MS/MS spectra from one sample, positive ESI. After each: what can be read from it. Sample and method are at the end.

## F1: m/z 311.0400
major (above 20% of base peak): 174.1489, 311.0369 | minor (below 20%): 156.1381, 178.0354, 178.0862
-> No confident match or formula. Eluted at 3.2 min.

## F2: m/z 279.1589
major (above 20% of base peak): 146.0634, 149.0232 [C8H5O3+], 174.1489 | minor (below 20%): 95.0856, 156.1378, 180.9036, 201.0456, 203.0600, 260.8625, 261.1858
-> Likely formula C16H22O4 ([M+H]+, ion C16H23O4+). Likely class: Benzene and substituted derivatives. A better scan would help confirm this. Estimated probability 0.84. Eluted at 3.2 min.
Candidates for C16H22O4 [M+H]+, with the chance of each: Dibutyl phthalate, CCCCOC(=O)c1ccccc1C(=O)OCCCC, p=24%; Diisobutyl phthalate, CC(C)COC(=O)c1ccccc1C(=O)OCC(C)C, p=5%; Octyl hydrogen phthalate, CCCCCCCCOC(=O)c1ccccc1C(=O)O, p=5%; not listed, p=66%

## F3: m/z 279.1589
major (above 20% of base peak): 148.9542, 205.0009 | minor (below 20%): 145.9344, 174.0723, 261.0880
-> Tentative composition C16H23O4+. A better scan would help confirm this. Much of the strong signal is not assigned to this ion. Eluted at 3.2 min.

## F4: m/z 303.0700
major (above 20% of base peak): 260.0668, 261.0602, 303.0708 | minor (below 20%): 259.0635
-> Tentative composition C16H14ClN2O2+. What was isolated is the M+2 isotope of that ion. Eluted at 3.2 min.

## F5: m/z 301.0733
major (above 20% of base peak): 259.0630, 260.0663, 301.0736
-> Likely Clobazam, CN1C(=O)CC(=O)N(c2ccccc2)c2cc(Cl)ccc21 (C16H13ClN2O2, [M+H]+). Eluted at 3.3 min.

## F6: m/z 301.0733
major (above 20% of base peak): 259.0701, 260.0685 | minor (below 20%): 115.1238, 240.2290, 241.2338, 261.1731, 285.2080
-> Tentative composition C16H14ClN2O2+. A better scan would help confirm this. Much of the strong signal is not assigned to this ion. Eluted at 3.3 min.

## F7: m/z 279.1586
major (above 20% of base peak): 149.0232 [C8H5O3+] | minor (below 20%): 102.9573, 146.0642, 180.9039, 201.0451, 260.8615
-> Likely formula C16H22O4 ([M+H]+, ion C16H23O4+). Likely class: Benzene and substituted derivatives. Estimated probability 0.87. Eluted at 3.3 min.
Candidates for C16H22O4 [M+H]+, with the chance of each: Dibutyl phthalate, CCCCOC(=O)c1ccccc1C(=O)OCCCC, p=30%; MEHP, CCCCC(CC)COC(=O)c1ccccc1C(=O)O, p=11%; Diisobutyl phthalate, CC(C)COC(=O)c1ccccc1C(=O)OCC(C)C, p=10%; Octyl hydrogen phthalate, CCCCCCCCOC(=O)c1ccccc1C(=O)O, p=6%; not listed, p=43%

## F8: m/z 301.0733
major (above 20% of base peak): 259.0630 [C14H12ClN2O+], 301.0737 [C16H14ClN2O2+ (precursor)]
-> Likely Clobazam, CN1C(=O)CC(=O)N(c2ccccc2)c2cc(Cl)ccc21 (C16H13ClN2O2, [M+H]+). Estimated probability 0.83. Eluted at 3.4 min.
Candidates for C16H13ClN2O2 [M+H]+, with the chance of each: Clobazam, CN1C(=O)CC(=O)N(c2ccccc2)c2cc(Cl)ccc21, p=83%; not listed, p=17%

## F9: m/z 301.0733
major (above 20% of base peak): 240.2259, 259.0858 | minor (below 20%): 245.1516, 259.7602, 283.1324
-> Tentative composition C16H14ClN2O2+. A better scan would help confirm this. Much of the strong signal is not assigned to this ion. Eluted at 3.4 min.

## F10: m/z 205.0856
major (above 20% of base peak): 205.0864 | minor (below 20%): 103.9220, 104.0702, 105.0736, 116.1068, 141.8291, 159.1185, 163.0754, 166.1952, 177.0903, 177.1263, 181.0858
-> Tentative composition C12H13O3+. A better scan would help confirm this. Eluted at 3.4 min.

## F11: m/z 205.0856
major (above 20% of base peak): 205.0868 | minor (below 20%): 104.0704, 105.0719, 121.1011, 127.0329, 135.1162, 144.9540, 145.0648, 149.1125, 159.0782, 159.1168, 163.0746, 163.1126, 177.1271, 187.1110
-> Tentative composition C12H13O3+. A better scan would help confirm this. Eluted at 3.7 min.

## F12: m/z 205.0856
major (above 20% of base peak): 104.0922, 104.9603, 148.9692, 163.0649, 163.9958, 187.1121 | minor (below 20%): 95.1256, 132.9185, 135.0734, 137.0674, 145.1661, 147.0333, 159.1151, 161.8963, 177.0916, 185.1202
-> Tentative composition C12H13O3+. A better scan would help confirm this. Much of the strong signal is not assigned to this ion. Eluted at 3.7 min.

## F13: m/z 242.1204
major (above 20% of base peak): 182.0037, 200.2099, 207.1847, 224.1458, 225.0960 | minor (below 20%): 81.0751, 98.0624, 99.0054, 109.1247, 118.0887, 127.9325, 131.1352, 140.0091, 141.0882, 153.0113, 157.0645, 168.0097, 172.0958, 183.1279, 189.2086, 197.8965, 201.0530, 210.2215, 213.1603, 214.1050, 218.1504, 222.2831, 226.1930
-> Tentative composition C12H20NO2S+. A better scan would help confirm this. Much of the strong signal is not assigned to this ion. Eluted at 3.7 min.

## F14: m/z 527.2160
major (above 20% of base peak): 127.0154 [C2H8O4P+], 189.0311 [C7H10O4P+], 227.0679 [C7H16O6P+], 241.0624 [C11H14O4P+], 245.0936 [C11H18O4P+], 401.2085 [C20H34O6P+] | minor (below 20%): 101.0594 [C5H9O2+], 179.0467 [C6H12O4P+], 197.0572 [C6H14O5P+], 301.1560, 345.1457, 527.2144 [C22H41O10P2+ (precursor)]
-> Likely formula C22H40O10P2 ([M+H]+, ion C22H41O10P2+). Estimated probability 0.81. Eluted at 3.8 min.
Candidates for C22H40O10P2 [M+H]+, with the chance of each: COP(=O)(OC)OCC(CO)(CO)COP(=O)(OC)Oc1ccc(C(C)(C)C)cc1C(C)(C)C (in silico), p=14%; not listed, p=86%

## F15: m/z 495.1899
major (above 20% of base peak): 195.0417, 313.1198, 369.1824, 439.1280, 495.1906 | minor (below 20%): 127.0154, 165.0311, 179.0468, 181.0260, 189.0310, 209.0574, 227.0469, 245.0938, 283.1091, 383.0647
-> Precursor loses C4H8 to 439.1280. Candidate ion formulas, none certain: C21H37O9P2+ 0.59. Top candidate: [M+H]+ of C21H36O9P2. Assuming C21H37O9P2+: peaks explained: 439.1280 C17H29O9P2+, 383.0647 C13H21O9P2+, 369.1824 C19H30O5P+, 313.1198 C15H22O5P+, 283.1091 C14H20O4P+, 245.0938 C11H18O4P+, 195.0417 C6H12O5P+, 181.0260 C5H10O5P+, 179.0468 C6H12O4P+, 165.0311 C5H10O4P+, 127.0154 C2H8O4P+. Eluted at 3.9 min.

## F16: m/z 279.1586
major (above 20% of base peak): 149.0231 [C8H5O3+] | minor (below 20%): 95.0850 [C7H11+], 109.1007, 180.9043, 243.2088, 260.8618, 261.2199, 279.1546
-> [M+H]+ of C16H22O4; a weak lead is Dibutyl phthalate, CCCCOC(=O)c1ccccc1C(=O)OCCCC or something close to it. Likely class: Benzene and substituted derivatives. Estimated probability 0.51. Eluted at 3.9 min.
Candidates for C16H22O4 [M+H]+, with the chance of each: Dibutyl phthalate, CCCCOC(=O)c1ccccc1C(=O)OCCCC, p=51%; Diisobutyl phthalate, CC(C)COC(=O)c1ccccc1C(=O)OCC(C)C, p=7%; MEHP, CCCCC(CC)COC(=O)c1ccccc1C(=O)O, p=5%; not listed, p=37%

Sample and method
Organism or sample type: Homo sapiens
MS platform: LTQ Velos ETD
This injection: material: blood plasma; method: LC-MS/MS lipidomics, positive mode; clinical group: undiagnosed disease network participant (proband or relative)
Dataset: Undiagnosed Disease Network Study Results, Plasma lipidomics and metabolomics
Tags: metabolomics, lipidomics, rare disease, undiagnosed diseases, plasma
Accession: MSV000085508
